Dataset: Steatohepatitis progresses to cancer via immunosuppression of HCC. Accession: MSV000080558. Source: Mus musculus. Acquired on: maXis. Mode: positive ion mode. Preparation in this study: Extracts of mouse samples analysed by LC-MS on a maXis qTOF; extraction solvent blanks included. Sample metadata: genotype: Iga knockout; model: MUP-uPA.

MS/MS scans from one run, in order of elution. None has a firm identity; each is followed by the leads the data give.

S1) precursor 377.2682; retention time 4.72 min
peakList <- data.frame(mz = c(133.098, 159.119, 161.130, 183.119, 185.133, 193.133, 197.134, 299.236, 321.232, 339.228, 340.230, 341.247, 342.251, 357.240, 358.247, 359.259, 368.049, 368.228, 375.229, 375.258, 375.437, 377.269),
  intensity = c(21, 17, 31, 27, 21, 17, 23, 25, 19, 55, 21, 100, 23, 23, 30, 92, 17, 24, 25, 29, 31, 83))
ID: The ion is C23H37O4+. Much of the strong signal is not assigned to this ion.

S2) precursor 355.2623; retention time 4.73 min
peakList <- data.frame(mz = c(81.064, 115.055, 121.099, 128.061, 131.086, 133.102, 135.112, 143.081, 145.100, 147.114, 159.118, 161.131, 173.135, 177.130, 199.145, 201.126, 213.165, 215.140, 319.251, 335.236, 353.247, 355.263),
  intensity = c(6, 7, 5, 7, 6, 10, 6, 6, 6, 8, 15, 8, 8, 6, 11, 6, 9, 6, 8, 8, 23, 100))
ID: The ion is C24H35O2+.

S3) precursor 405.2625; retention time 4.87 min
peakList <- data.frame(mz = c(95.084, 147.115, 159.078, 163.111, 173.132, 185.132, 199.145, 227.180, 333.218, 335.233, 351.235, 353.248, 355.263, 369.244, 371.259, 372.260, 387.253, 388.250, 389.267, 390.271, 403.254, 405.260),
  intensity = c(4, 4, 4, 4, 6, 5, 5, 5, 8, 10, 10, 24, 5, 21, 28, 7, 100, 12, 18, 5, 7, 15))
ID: Ion C24H37O5+, likely [M+H]+ of C24H36O5; structure open.

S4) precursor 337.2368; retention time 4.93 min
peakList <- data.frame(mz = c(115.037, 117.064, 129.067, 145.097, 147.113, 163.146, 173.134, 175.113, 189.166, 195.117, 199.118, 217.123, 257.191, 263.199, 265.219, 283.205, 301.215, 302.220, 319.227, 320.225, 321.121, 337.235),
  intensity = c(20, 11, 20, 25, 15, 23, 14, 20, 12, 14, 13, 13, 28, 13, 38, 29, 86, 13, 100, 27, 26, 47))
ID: The ion is C20H33O4+.

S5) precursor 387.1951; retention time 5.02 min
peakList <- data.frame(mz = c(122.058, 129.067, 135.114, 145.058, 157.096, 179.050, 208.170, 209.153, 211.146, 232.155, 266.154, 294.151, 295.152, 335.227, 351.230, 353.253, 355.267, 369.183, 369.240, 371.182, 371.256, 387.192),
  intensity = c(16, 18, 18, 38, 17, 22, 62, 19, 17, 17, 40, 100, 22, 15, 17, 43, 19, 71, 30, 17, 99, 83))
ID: Precursor loses H2O to 369.183. No confident formula. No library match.

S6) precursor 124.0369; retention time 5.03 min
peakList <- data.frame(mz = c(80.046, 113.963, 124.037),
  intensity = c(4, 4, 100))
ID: Reads as inorganic or metal-containing ion. A better scan would help confirm this. (p = 0.66)

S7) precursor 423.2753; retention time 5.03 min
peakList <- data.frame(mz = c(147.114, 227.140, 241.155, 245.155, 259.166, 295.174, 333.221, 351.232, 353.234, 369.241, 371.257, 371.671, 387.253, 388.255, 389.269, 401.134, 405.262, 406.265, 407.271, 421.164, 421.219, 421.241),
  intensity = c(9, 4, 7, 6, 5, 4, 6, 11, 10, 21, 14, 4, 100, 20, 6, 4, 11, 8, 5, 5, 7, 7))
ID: Tentative composition C24H39O6+. (p = 0.57).
Fragment ions: m/z 405.262 C24H37O5+ (loss of H2O); m/z 387.253 C24H35O4+ (loss of 2 H2O); m/z 369.241 C24H33O3+ (loss of 3 H2O); m/z 351.232 C24H31O2+ (loss of H8O4); m/z 333.221 C24H29O+ (loss of H10O5)

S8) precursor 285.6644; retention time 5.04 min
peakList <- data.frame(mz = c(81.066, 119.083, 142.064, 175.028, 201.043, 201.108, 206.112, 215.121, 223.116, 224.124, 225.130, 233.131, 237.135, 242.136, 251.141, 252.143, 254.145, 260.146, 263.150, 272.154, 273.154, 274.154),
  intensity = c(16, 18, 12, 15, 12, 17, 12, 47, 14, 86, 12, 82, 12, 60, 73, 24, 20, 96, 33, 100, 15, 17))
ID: No confident formula. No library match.

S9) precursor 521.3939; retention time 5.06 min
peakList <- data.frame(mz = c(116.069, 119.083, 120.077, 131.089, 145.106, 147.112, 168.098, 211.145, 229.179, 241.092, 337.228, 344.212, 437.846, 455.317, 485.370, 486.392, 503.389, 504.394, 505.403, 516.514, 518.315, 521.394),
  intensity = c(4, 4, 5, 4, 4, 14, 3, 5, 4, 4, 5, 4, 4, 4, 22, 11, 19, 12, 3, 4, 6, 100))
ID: Ion C30H53N2O5+, likely [M+H]+ of C30H52N2O5; structure open.

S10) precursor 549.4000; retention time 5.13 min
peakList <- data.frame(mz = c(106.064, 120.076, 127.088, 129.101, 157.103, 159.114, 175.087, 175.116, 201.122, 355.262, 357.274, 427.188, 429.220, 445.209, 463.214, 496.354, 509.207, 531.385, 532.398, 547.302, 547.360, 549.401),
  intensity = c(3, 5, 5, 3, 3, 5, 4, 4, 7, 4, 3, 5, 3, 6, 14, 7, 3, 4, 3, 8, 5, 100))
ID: Tentative composition C30H53N4O5+. This spectrum alone may not be enough to confirm it.

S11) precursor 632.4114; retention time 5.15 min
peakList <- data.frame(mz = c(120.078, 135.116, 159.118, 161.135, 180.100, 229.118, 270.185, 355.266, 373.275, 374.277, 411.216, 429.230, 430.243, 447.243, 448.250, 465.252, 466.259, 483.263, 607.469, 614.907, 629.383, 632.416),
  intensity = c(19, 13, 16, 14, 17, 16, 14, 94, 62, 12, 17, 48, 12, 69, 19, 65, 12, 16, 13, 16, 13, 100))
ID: Tentative composition C36H58NO8+. A better scan would help confirm this.

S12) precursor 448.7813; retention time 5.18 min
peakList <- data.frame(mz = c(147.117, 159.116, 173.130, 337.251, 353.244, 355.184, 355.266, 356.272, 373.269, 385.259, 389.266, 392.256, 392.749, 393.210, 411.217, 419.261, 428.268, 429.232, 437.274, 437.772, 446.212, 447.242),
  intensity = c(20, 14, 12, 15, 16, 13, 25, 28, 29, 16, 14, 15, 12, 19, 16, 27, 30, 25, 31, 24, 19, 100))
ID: Small ions: 159.116 C12H15+. No confident formula. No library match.

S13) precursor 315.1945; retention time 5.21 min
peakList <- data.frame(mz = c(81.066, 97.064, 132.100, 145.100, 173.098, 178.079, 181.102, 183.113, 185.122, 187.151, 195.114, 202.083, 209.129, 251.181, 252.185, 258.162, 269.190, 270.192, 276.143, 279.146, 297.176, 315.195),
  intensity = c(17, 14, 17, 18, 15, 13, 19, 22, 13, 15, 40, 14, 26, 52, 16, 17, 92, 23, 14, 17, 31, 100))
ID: The ion is C20H27O3+. Much of the strong signal is not assigned to this ion.

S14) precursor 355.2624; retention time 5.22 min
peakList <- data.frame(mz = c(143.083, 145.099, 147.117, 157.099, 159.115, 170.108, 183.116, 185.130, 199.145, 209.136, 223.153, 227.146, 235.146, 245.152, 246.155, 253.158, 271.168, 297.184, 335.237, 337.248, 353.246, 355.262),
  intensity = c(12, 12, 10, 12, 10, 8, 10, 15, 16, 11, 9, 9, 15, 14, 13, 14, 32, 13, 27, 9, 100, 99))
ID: The ion is C24H35O2+. A better scan would help confirm this.

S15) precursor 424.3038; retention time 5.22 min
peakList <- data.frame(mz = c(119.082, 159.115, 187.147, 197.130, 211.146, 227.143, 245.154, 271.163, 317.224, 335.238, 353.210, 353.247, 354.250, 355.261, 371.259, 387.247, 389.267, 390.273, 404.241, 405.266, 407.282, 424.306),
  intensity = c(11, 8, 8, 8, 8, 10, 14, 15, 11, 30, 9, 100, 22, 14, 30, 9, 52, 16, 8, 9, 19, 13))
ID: The ion is C24H42NO5+. A better scan would help confirm this.
